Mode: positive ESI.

Spectrum(spectrum_id="F1", prec_mz=437.1795, charge_state="1+", ions=[(419.175, 1.000), (405.162, 0.842), (359.150, 0.813, "C20H23O6+ loss of C2H6O3"), (313.144, 0.811, "C19H21O4+"), (341.139, 0.799, "C20H21O5+ loss of C2H8O4"), (299.128, 0.735, "C18H19O4+"), (373.167, 0.727), (401.159, 0.660, "C22H25O7+ loss of 2 H2O"), (295.133, 0.627, "C19H19O3+"), (387.144, 0.593, "C21H23O7+ loss of CH6O2"), (227.107, 0.589, "C15H15O2+"), (285.113, 0.578, "C17H17O4+"), (355.154, 0.569, "C21H23O5+ loss of CH6O4"), (239.108, 0.551), (327.159, 0.530, "C20H23O4+"), (419.129, 0.515), (391.179, 0.491), (211.112, 0.484, "C15H15O+"), (271.133, 0.471, "C17H19O3+"), (331.152, 0.464), (313.108, 0.458), (281.117, 0.451)])
Annotation: Ion C22H29O9+, likely [M+H]+ of C22H28O9; structure open. This scan alone may not settle the call. Elutes at 5.7 min.

Spectrum(spectrum_id="F2", prec_mz=379.1750, ions=[(379.177, 1.000, "precursor"), (361.166, 0.845), (315.159, 0.672, "C19H23O4+ loss of CH2O2 + H2O"), (333.133, 0.531, "C18H21O6+ loss of C2H6O"), (361.127, 0.527), (343.154, 0.521, "C20H23O5+ loss of 2 H2O"), (301.144, 0.481, "C18H21O4+ loss of C2H6O3"), (255.102, 0.432), (227.107, 0.426, "C15H15O2+"), (301.107, 0.424, "C17H17O5+ loss of C3H10O2"), (255.138, 0.412, "C17H19O2+"), (241.122, 0.411, "C16H17O2+"), (283.133, 0.409, "C18H19O3+ loss of C2H8O4"), (315.123, 0.407, "C18H19O5+ loss of C2H8O2"), (287.129, 0.387, "C17H19O4+ loss of C3H8O3"), (319.118, 0.384, "C17H19O6+ loss of C3H8O"), (273.112, 0.370, "C16H17O4+"), (273.147, 0.354), (333.171, 0.354), (213.091, 0.346, "C14H13O2+"), (297.149, 0.335, "C19H21O3+ loss of CH6O4"), (199.112, 0.319, "C14H15O+")])
Annotation: Ion C20H27O7+, likely [M+H]+ of C20H26O7; structure open. Elutes at 5.7 min.

Spectrum(spectrum_id="F3", prec_mz=465.1741, charge_state="1+", ions=[(465.176, 1.000, "precursor"), (447.163, 0.176), (369.133, 0.104, "C21H21O6+ loss of C2H8O4"), (341.139, 0.096, "C20H21O5+"), (433.154, 0.094), (387.142, 0.076), (429.147, 0.075), (415.133, 0.075), (355.115, 0.070), (419.176, 0.068), (401.159, 0.066, "C22H25O7+ loss of CH2O2 + H2O"), (313.144, 0.065, "C19H21O4+"), (281.117, 0.064, "C18H17O3+"), (295.133, 0.064, "C19H19O3+"), (109.065, 0.064, "C7H9O+"), (405.157, 0.061), (239.106, 0.059, "C16H15O2+"), (327.124, 0.058, "C19H19O5+"), (351.123, 0.057, "C21H19O5+"), (299.127, 0.056, "C18H19O4+"), (309.112, 0.054), (253.122, 0.053, "C17H17O2+")])
Annotation: Ion C23H29O10+, likely [M+H]+ of C23H28O10; structure open. This scan alone may not settle the call. Elutes at 5.7 min.

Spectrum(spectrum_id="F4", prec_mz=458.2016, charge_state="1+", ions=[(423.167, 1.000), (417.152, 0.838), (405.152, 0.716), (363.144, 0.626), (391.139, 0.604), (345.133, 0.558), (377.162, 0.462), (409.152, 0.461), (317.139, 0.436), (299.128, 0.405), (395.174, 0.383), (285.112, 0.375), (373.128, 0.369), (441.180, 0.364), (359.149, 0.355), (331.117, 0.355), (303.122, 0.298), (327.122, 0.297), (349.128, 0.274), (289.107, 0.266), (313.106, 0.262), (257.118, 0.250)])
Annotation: Ion C21H32NO10+, likely [M+NH4]+ of C21H28O10; structure open. Elutes at 5.7 min.

Spectrum(spectrum_id="F5", prec_mz=405.1532, ions=[(405.153, 1.000, "precursor"), (387.140, 0.117), (387.190, 0.078), (373.130, 0.067), (359.147, 0.065, "C18H24NaO6+ loss of CH2O2"), (345.135, 0.058), (267.137, 0.057, "C18H19O2+"), (327.123, 0.056, "C19H19O5+ loss of H7NaO3"), (341.175, 0.055), (299.128, 0.055, "C18H19O4+"), (341.140, 0.055), (239.106, 0.052, "C16H15O2+"), (313.143, 0.051, "C19H21O4+ loss of H5NaO4"), (253.123, 0.051, "C17H17O2+"), (281.118, 0.047, "C18H17O3+"), (299.165, 0.046), (369.173, 0.046), (257.117, 0.046, "C16H17O3+"), (364.139, 0.046), (359.181, 0.046), (373.174, 0.045), (369.130, 0.044)])
Annotation: Ion C19H26NaO8+, likely [M+Na]+ of C19H26O8; structure open. Elutes at 5.8 min.

Spectrum(spectrum_id="F6", prec_mz=437.1797, charge_state="1+", ions=[(419.173, 1.000), (359.149, 0.789, "C20H23O6+ loss of C2H6O3"), (341.139, 0.654, "C20H21O5+ loss of C2H8O4"), (373.165, 0.641, "C21H25O6+ loss of CH2O2 + H2O"), (313.144, 0.617, "C19H21O4+"), (401.159, 0.545, "C22H25O7+ loss of 2 H2O"), (299.128, 0.533, "C18H19O4+"), (295.133, 0.521, "C19H19O3+"), (355.155, 0.510, "C21H23O5+ loss of CH6O4"), (345.134, 0.487, "C19H21O6+ loss of C3H8O3"), (405.164, 0.465), (285.112, 0.457, "C17H17O4+"), (327.123, 0.437, "C19H19O5+"), (281.117, 0.420), (253.122, 0.419, "C17H17O2+"), (225.128, 0.412, "C16H17O+"), (387.145, 0.402, "C21H23O7+ loss of CH6O2"), (239.108, 0.379), (271.132, 0.379, "C17H19O3+"), (331.156, 0.374), (257.118, 0.374, "C16H17O3+"), (267.139, 0.373, "C18H19O2+")])
Annotation: Ion C22H29O9+, likely [M+H]+ of C22H28O9; structure open. Elutes at 5.8 min.

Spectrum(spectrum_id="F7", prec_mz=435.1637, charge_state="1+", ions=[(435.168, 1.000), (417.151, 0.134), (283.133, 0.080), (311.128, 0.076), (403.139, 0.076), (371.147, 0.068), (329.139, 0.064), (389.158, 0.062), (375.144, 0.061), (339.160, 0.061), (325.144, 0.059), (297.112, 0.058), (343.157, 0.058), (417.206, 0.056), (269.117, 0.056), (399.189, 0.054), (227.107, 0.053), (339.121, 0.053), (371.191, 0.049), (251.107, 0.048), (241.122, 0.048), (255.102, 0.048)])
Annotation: Likely metal adduct ion. Elutes at 5.8 min.

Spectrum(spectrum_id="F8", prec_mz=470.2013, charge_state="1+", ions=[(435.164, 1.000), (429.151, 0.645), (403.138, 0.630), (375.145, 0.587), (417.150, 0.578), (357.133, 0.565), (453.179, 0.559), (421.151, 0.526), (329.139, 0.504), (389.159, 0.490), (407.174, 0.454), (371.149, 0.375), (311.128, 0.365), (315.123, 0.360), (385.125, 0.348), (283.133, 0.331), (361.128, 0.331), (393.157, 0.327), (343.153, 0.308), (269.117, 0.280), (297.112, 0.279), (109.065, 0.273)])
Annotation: Mass differences fit H2O + NH3 to 435.164. By mass alone: 109.065 C7H9O+. No confident formula. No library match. Elutes at 5.8 min.

Spectrum(spectrum_id="F9", prec_mz=423.1642, charge_state="1+", ions=[(423.163, 1.000, "precursor"), (405.152, 0.218), (345.133, 0.199, "C19H21O6+ loss of C2H6O3"), (327.122, 0.185, "C19H19O5+ loss of C2H8O4"), (299.128, 0.170, "C18H19O4+"), (271.133, 0.165, "C17H19O3+"), (377.161, 0.157), (363.145, 0.144, "C19H23O7+ loss of C2H4O2"), (359.148, 0.139, "C20H23O6+ loss of CH2O2 + H2O"), (391.140, 0.138), (257.117, 0.134, "C16H17O3+"), (373.129, 0.134, "C20H21O7+ loss of CH6O2"), (239.107, 0.130, "C16H15O2+"), (243.102, 0.130, "C15H15O3+"), (253.123, 0.126, "C17H17O2+"), (313.144, 0.122, "C19H21O4+"), (285.113, 0.120, "C17H17O4+"), (267.102, 0.115), (303.123, 0.115, "C17H19O5+"), (281.117, 0.113, "C18H17O3+"), (327.159, 0.107, "C20H23O4+ loss of CH4O5"), (387.137, 0.107)])
Annotation: Ion C21H27O9+, likely [M+H]+ of C21H26O9; structure open. Elutes at 5.8 min.

Spectrum(spectrum_id="F10", prec_mz=421.1480, ions=[(421.147, 1.000, "precursor"), (403.182, 0.117), (385.164, 0.085), (403.137, 0.082), (357.170, 0.076), (343.154, 0.074, "C20H23O5+ loss of CH2O4"), (325.144, 0.068, "C20H21O4+ loss of CH4O5"), (315.159, 0.060, "C19H23O4+"), (269.118, 0.057, "C17H17O3+"), (329.139, 0.056, "C19H21O5+ loss of C2H4O4"), (255.101, 0.055, "C16H15O3+"), (297.149, 0.055, "C19H21O3+"), (339.160, 0.054), (283.133, 0.053, "C18H19O3+"), (311.128, 0.052, "C19H19O4+"), (389.124, 0.051, "C20H21O8+ loss of CH4O"), (389.170, 0.051), (361.124, 0.050), (237.128, 0.048, "C17H17O+"), (371.150, 0.047), (215.107, 0.047, "C14H15O2+"), (375.184, 0.047)])
Annotation: Best ion formula, uncertain: C21H25O9+. This scan alone may not settle the call. Elutes at 5.9 min.

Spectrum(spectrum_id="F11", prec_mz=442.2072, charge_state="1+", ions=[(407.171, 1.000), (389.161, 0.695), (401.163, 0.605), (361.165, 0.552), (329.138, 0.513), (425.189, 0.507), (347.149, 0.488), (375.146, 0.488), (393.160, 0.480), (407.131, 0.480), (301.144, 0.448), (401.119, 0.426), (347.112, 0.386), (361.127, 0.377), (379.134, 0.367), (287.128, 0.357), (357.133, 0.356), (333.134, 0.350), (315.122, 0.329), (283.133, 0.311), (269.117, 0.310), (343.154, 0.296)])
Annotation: Ion C21H32NO9+, likely [M+NH4]+ of C21H28O9; structure open. Elutes at 5.9 min.

Spectrum(spectrum_id="F12", prec_mz=465.1743, charge_state="1+", ions=[(465.175, 1.000, "precursor"), (447.161, 0.145), (433.151, 0.105), (341.138, 0.079, "C20H21O5+"), (387.140, 0.071), (309.112, 0.066), (281.117, 0.066, "C18H17O3+"), (327.123, 0.063, "C19H19O5+"), (405.157, 0.062), (323.127, 0.059, "C20H19O4+"), (295.133, 0.057, "C19H19O3+"), (355.154, 0.056, "C21H23O5+"), (415.134, 0.055), (401.159, 0.054, "C22H25O7+ loss of CH2O2 + H2O"), (299.128, 0.053, "C18H19O4+"), (109.065, 0.052, "C7H9O+"), (341.175, 0.051, "C21H25O4+"), (253.122, 0.050, "C17H17O2+"), (429.153, 0.049), (281.154, 0.048, "C19H21O2+"), (201.091, 0.048, "C13H13O2+"), (369.134, 0.048, "C21H21O6+ loss of C2H8O4")])
Annotation: Best ion formula, uncertain: C23H29O10+. This scan alone may not settle the call. Elutes at 5.9 min.

Spectrum(spectrum_id="F13", prec_mz=440.1902, ions=[(405.149, 1.000), (423.163, 0.858), (345.133, 0.604, "C19H21O6+ loss of C2H9NO3"), (359.149, 0.567, "C20H23O6+ loss of CH7NO3"), (377.160, 0.517, "C20H25O7+ loss of CH5NO2"), (299.128, 0.505, "C18H19O4+"), (405.193, 0.489), (387.138, 0.479), (399.139, 0.472), (327.123, 0.438, "C19H19O5+"), (373.128, 0.415, "C20H21O7+ loss of CH9NO2"), (391.138, 0.402, "C20H23O8+ loss of CH7NO"), (363.144, 0.390, "C19H23O7+ loss of C2H7NO2"), (387.188, 0.390, "C18H29NO8+•"), (285.112, 0.327), (317.138, 0.308, "C18H21O5+"), (331.153, 0.281, "C19H23O5+"), (313.143, 0.279, "C19H21O4+"), (271.133, 0.250, "C17H19O3+"), (257.116, 0.236, "C16H17O3+"), (440.192, 0.236, "precursor"), (345.171, 0.233)])
Annotation: Composition C21H30NO9+; not identified further. Elutes at 5.9 min.

Spectrum(spectrum_id="F14", prec_mz=423.1640, charge_state="1+", ions=[(423.164, 1.000, "precursor"), (405.150, 0.243), (345.134, 0.220, "C19H21O6+ loss of C2H6O3"), (299.128, 0.200, "C18H19O4+"), (359.149, 0.174, "C20H23O6+ loss of CH2O2 + H2O"), (285.112, 0.149, "C17H17O4+"), (391.140, 0.137, "C20H23O8+ loss of CH4O"), (257.117, 0.133, "C16H17O3+"), (327.122, 0.131, "C19H19O5+ loss of C2H8O4"), (271.133, 0.124, "C17H19O3+"), (373.128, 0.124, "C20H21O7+ loss of CH6O2"), (377.159, 0.111, "C20H25O7+ loss of CH2O2"), (387.187, 0.110), (211.112, 0.110, "C15H15O+"), (253.123, 0.108, "C17H17O2+"), (239.108, 0.108, "C16H15O2+"), (201.091, 0.108, "C13H13O2+"), (229.122, 0.106, "C15H17O2+"), (313.143, 0.103, "C19H21O4+"), (299.164, 0.103, "C19H23O3+"), (215.106, 0.101, "C14H15O2+"), (331.155, 0.100, "C19H23O5+ loss of C2H4O4")])
Annotation: Ion C21H27O9+, likely [M+H]+ of C21H26O9; structure open. Elutes at 5.9 min.

Spectrum(spectrum_id="F15", prec_mz=421.1848, ions=[(421.191, 1.000, "precursor"), (403.180, 0.426), (357.171, 0.268), (385.165, 0.258, "C22H25O6+ loss of 2 H2O"), (343.155, 0.248, "C20H23O5+ loss of C2H6O3"), (297.149, 0.237, "C19H21O3+"), (297.112, 0.229), (311.128, 0.228, "C19H19O4+"), (389.118, 0.226), (325.143, 0.220, "C20H21O4+ loss of C2H8O4"), (255.102, 0.219, "C16H15O3+"), (255.137, 0.218, "C17H19O2+"), (339.159, 0.217, "C21H23O4+ loss of CH6O4"), (403.136, 0.215), (283.133, 0.210, "C18H19O3+"), (343.118, 0.189, "C19H19O6+ loss of C3H10O2"), (315.128, 0.188), (371.151, 0.186), (241.122, 0.184, "C16H17O2+"), (329.139, 0.182, "C19H21O5+ loss of C3H8O3"), (269.117, 0.181, "C17H17O3+"), (389.170, 0.179)])
Annotation: Ion C22H29O8+, likely [M+H]+ of C22H28O8; structure open. Elutes at 6.0 min.

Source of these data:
Source given for the study: environmental samples
MS platform: Q Exactive
Preparation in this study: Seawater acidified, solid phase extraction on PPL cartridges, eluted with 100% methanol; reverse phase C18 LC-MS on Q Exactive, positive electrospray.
Extract: solid phase extraction (PPL), methanol
Material: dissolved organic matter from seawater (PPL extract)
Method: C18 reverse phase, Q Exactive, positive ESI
Title: Lab ETNP 2017 and 2018
Repository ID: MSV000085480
